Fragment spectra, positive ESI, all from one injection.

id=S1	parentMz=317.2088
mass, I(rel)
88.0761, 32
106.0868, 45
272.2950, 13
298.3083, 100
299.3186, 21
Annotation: Ion formula probably C20H29O3+. This scan alone may not settle the call. Retention 6.8 min.

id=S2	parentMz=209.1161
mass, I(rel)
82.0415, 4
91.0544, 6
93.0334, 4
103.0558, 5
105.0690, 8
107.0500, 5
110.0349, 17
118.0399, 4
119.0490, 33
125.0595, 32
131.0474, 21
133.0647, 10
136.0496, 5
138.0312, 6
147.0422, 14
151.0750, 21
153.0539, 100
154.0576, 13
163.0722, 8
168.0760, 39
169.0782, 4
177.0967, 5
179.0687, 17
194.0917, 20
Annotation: The ion is C12H17O3+. Class: Phenol ethers. Retention 5.8 min.
Peak formulas, by exact mass: 91.0544 = C7H7+ | 93.0334 = C6H5O+ | 105.0690 = C8H9+ | 110.0349 = C6H6O2+• | 119.0490 = C8H7O+ | 125.0595 = C7H9O2+ | 133.0647 = C9H9O+ | 151.0750 = C9H11O2+ | 153.0539 = C8H9O3+ | 179.0687 = C10H11O3+ | 194.0917 = C11H14O3+•

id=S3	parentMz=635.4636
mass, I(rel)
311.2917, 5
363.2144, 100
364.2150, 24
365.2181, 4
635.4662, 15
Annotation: Ion formula probably C39H64NaO5+. Retention 11.0 min.
Peak formulas, by exact mass: 311.2917 = C20H39O2+ | 635.4662 = C39H64NaO5+ (precursor)

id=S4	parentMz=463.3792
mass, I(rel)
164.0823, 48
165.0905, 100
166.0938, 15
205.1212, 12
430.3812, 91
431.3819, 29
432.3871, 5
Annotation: Ion formula probably C29H51O4+. Another ion of the same compound would help confirm this. Retention 10.7 min.
Peak formulas, by exact mass: 164.0823 = C10H12O2+• | 165.0905 = C10H13O2+ | 205.1212 = C13H17O2+

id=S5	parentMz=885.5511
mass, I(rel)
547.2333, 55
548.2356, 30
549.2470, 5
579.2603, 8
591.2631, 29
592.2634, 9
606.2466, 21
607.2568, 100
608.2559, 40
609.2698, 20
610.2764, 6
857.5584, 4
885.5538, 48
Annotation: Ion C55H73N4O6+, likely [M+H]+ of C55H72N4O6; structure open. Class: Tetrapyrroles and derivatives. Retention 11.2 min.
Possible structures for C55H72N4O6 [M+H]+ (probability): C=CC1=C(C)C2=NC1=CC1=NC(=C(CC)C1=CO)C=c1[nH]c3c(c1C)C(=O)C(C(=O)OC)C=3C1=NC(=C2)C(C)C1CCC(=O)OCC=C(C)CCCC(C)CCCC(C)CCCC(C)C, p=0.30 | C=CC1=C(C)C2=NC1=CC1=NC(=CC3=NC4=C(C5=NC(=C2)C(C)C5CCC(=O)OCC=C(C)CCCC(C)CCCC(C)CCCC(C)C)C(O)(C(=O)OC)C(=O)C4=C3C)C(CC)=C1C, p=0.07 | C=CC1=C2C=C3N=C(C=c4[nH]c5c(c4C)C(=O)C(C(=O)OC)C=5C4=NC(=CC(=N2)C1=CO)C(C)C4CCC(=O)OCC=C(C)CCCC(C)CCCC(C)CCCC(C)C)C(CC)=C3C, p=0.04 | not listed, p=0.59
Peak formulas, by exact mass: 547.2333 = C33H31N4O4+ | 549.2470 = C33H33N4O4+ | 579.2603 = C34H35N4O5+ | 591.2631 = C37H37NO6+• | 592.2634 = C37H38NO6+ | 606.2466 = C35H34N4O6+• | 607.2568 = C35H35N4O6+ | 609.2698 = C35H37N4O6+ | 857.5584 = C54H73N4O5+ | 885.5538 = C55H73N4O6+ (precursor)

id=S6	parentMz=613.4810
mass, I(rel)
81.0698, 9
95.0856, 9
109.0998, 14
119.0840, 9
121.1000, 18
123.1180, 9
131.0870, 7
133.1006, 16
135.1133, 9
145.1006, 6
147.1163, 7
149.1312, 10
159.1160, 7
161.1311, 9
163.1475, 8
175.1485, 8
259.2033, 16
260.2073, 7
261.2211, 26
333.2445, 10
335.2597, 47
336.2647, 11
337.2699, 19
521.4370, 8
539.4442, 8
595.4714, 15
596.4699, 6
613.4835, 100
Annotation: The ion is C39H65O5+. Class: Glycerolipids. Retention 9.1 min.
Peak formulas, by exact mass: 81.0698 = C6H9+ | 95.0856 = C7H11+ | 109.0998 = C8H13+ | 119.0840 = C9H11+ | 121.1000 = C9H13+ | 133.1006 = C10H13+ | 145.1006 = C11H13+ | 147.1163 = C11H15+ | 149.1312 = C11H17+ | 159.1160 = C12H15+ | 161.1311 = C12H17+ | 163.1475 = C12H19+ | 175.1485 = C13H19+ | 259.2033 = C18H27O+ | 261.2211 = C18H29O+ | 539.4442 = C36H59O3+ | 595.4714 = C39H63O4+ | 613.4835 = C39H65O5+ (precursor)

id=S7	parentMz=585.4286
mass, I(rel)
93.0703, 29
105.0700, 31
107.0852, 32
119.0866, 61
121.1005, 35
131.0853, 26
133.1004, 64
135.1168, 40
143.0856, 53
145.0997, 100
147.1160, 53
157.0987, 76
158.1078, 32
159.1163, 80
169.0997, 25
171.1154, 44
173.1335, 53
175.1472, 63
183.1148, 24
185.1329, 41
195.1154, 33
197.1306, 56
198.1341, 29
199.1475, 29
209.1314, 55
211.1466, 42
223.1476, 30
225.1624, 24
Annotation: Ion C40H57O3+, likely [M+H]+ of C40H56O3; structure open. Class: Prenol lipids. Retention 9.3 min.
Possible structures for C40H56O3 [M+H]+ (probability): Antheraxanthin, CC(C=CC=C(C)C=CC1=C(C)CC(O)CC1(C)C)=CC=CC=C(C)C=CC=C(C)C=CC12OC1(C)CC(O)CC2(C)C, p=0.24 | capsanthin, CC(C=CC=C(C)C=CC(=O)C1(C)CC(O)CC1(C)C)=CC=CC=C(C)C=CC=C(C)C=CC1=C(C)CC(O)CC1(C)C, p=0.21 | CC(=O)CCCC(C)(C)C(=O)C=CC(C)=CC=CC(C)=CC=CC=C(C)C=CC=C(C)C=CC12OC1(C)CCCC2(C)C, p=0.04 | not listed, p=0.51
Peak formulas, by exact mass: 93.0703 = C7H9+ | 105.0700 = C8H9+ | 107.0852 = C8H11+ | 121.1005 = C9H13+ | 131.0853 = C10H11+ | 133.1004 = C10H13+ | 135.1168 = C10H15+ | 143.0856 = C11H11+ | 145.0997 = C11H13+ | 147.1160 = C11H15+ | 158.1078 = C12H14+• | 159.1163 = C12H15+ | 169.0997 = C13H13+ | 171.1154 = C13H15+ | 175.1472 = C13H19+ | 185.1329 = C14H17+ | 195.1154 = C15H15+ | 197.1306 = C15H17+ | 199.1475 = C15H19+ | 209.1314 = C16H17+ | 211.1466 = C16H19+ | 223.1476 = C17H19+ | 225.1624 = C17H21+

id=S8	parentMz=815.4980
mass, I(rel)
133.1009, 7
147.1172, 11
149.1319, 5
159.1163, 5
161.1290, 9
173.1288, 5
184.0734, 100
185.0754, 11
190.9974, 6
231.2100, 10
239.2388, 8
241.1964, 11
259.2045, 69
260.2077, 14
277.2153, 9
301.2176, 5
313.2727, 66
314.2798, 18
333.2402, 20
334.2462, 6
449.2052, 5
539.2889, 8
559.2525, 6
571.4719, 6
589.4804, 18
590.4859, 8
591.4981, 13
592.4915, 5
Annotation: Small ions: 159.1163 C12H15+, 147.1172 C11H15+, 133.1009 C10H13+. No formula scored well. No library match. Retention 9.4 min.

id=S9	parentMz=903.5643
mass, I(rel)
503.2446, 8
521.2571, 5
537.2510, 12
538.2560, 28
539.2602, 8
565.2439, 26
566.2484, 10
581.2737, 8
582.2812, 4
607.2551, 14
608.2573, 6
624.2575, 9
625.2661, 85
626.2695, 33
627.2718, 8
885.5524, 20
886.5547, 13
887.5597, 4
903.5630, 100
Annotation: Ion formula probably C55H75N4O7+. Another ion of the same compound would help confirm this. Retention 11.2 min.
Peak formulas, by exact mass: 537.2510 = C32H33N4O4+ | 565.2439 = C33H33N4O5+ | 581.2737 = C34H37N4O5+ | 582.2812 = C36H40NO6+ | 607.2551 = C35H35N4O6+ | 624.2575 = C35H36N4O7+• | 625.2661 = C35H37N4O7+ | 885.5524 = C55H73N4O6+ | 886.5547 = C55H74N4O6+• | 903.5630 = C55H75N4O7+ (precursor)

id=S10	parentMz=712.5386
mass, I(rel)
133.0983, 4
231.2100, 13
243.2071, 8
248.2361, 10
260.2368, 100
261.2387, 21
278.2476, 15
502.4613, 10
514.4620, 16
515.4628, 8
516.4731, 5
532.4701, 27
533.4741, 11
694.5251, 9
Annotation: Tentatively the lipid HexCer 34:3;O3 (C40H73NO9, [M+H]+). Retention 9.5 min.
Peak formulas, by exact mass: 231.2100 = C17H27+ | 248.2361 = C17H30N+ | 260.2368 = C18H30N+ | 278.2476 = C18H32NO+ | 502.4613 = C33H60NO2+ | 514.4620 = C34H60NO2+ | 515.4628 = C31H63O5+ | 532.4701 = C34H62NO3+ | 694.5251 = C40H72NO8+

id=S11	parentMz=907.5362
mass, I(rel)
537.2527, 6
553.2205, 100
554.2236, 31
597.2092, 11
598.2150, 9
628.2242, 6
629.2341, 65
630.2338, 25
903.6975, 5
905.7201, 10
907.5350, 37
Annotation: Ion formula probably C55H72N4NaO6+. Retention 13.0 min.
Possible structures for C55H72N4O6 [M+Na]+ (probability): Pheophytin-b, C=Cc1c(C)c2cc3nc(c4c5[nH]c(cc6nc(cc1[nH]2)C(C=O)=C6CC)c(C)c5C(=O)C4C(=O)OC)C(CCC(=O)OCC=C(C)CCCC(C)CCCC(C)CCCC(C)C)C3C, p=0.12 | not listed, p=0.88
Peak formulas, by exact mass: 597.2092 = C34H30N4NaO5+ | 598.2150 = C36H33NNaO6+ | 907.5350 = C55H72N4NaO6+ (precursor)

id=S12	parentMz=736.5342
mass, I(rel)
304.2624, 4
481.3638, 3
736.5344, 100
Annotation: Tentatively the lipid HexCer 34:2;O3 (C40H75NO9, [M+Na]+). Another ion of the same compound would help confirm this. Retention 9.9 min.
Peak formulas, by exact mass: 304.2624 = C20H34NO+ | 736.5344 = C40H75NNaO9+ (precursor)

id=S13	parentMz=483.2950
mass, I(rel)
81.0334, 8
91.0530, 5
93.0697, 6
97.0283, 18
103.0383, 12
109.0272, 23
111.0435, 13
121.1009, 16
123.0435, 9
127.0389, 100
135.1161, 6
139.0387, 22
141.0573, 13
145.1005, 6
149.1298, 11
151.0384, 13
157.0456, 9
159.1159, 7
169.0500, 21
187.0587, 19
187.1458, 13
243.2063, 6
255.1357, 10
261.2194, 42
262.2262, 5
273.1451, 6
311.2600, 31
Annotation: Small ions: 159.1159 C12H15+, 145.1005 C11H13+, 135.1161 C10H15+, 127.0389 C6H7O3+, 121.1009 C9H13+, 103.0383 C4H7O3+, 93.0697 C7H9+. No formula scored well. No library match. Retention 6.8 min.

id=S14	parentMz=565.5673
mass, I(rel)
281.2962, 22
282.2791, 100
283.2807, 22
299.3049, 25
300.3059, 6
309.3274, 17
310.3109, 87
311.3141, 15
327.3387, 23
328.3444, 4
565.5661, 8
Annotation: Ion formula probably C36H73N2O2+. This scan alone may not settle the call. Retention 9.1 min.
Possible structures for C36H72N2O2 [M+H]+ (probability): N-[2-(hexadecanoylamino)ethyl]octadecanamide, CCCCCCCCCCCCCCCCCC(=O)NCCNC(=O)CCCCCCCCCCCCCCC, p=0.10 | N-[4-(hexadecanoylamino)butyl]hexadecanamide, CCCCCCCCCCCCCCCC(=O)NCCCCNC(=O)CCCCCCCCCCCCCCC, p=0.07 | not listed, p=0.83
Peak formulas, by exact mass: 282.2791 = C18H36NO+ | 299.3049 = C18H39N2O+ | 310.3109 = C20H40NO+ | 565.5661 = C36H73N2O2+ (precursor)

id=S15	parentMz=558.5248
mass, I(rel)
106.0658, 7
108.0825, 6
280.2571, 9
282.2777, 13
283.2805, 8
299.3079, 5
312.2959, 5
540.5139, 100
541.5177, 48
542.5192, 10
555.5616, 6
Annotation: Ion formula probably C37H68NO2+. Retention 10.7 min.
Peak formulas, by exact mass: 282.2777 = C18H36NO+ | 540.5139 = C37H66NO+

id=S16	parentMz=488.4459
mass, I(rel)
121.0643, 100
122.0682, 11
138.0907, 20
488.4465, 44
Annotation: Tentatively N-Tetracosanoyltyramine, CCCCCCCCCCCCCCCCCCCCCCCC(=O)NCCc1ccc(O)cc1 or a related isomer (C32H57NO2, [M+H]+). Class: Phenols. Retention 10.8 min.
Possible structures for C32H57NO2 [M+H]+ (probability): N-Tetracosanoyltyramine, CCCCCCCCCCCCCCCCCCCCCCCC(=O)NCCc1ccc(O)cc1, p=0.68 | not listed, p=0.32
Peak formulas, by exact mass: 121.0643 = C8H9O+ | 138.0907 = C8H12NO+ | 488.4465 = C32H58NO2+ (precursor)

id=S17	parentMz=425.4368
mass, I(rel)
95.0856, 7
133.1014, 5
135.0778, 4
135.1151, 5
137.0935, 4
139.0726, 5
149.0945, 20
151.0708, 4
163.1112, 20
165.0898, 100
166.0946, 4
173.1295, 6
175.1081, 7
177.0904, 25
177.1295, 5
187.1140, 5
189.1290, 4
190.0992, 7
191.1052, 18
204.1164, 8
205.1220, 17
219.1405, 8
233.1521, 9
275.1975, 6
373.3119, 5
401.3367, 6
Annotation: Small ions: 133.1014 C10H13+, 95.0856 C7H11+. Candidate ion formulas, none certain: C28H57O2+ 0.61. If right, neutral C28H56O2, [M+H]+. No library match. Retention 11.0 min.

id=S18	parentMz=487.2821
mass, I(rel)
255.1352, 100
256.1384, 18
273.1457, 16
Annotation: Ion formula probably C30H40NaO4+. Retention 6.5 min.

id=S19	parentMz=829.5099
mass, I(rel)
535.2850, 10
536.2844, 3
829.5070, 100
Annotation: Ion formula probably C45H74NaO12+. Class: Fatty Acyls. Retention 8.0 min.

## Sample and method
Source given for the study: food metagenome
Acquired on: maXis
This injection: food source: plant; extract: ethanol-water (19:1); method: C18 reverse phase UHPLC, maXis Impact HD, ESI positive, LC-MS/MS; material: fresh laurel
Dataset: GFOP - Food - Italy - Italy plate1
Repository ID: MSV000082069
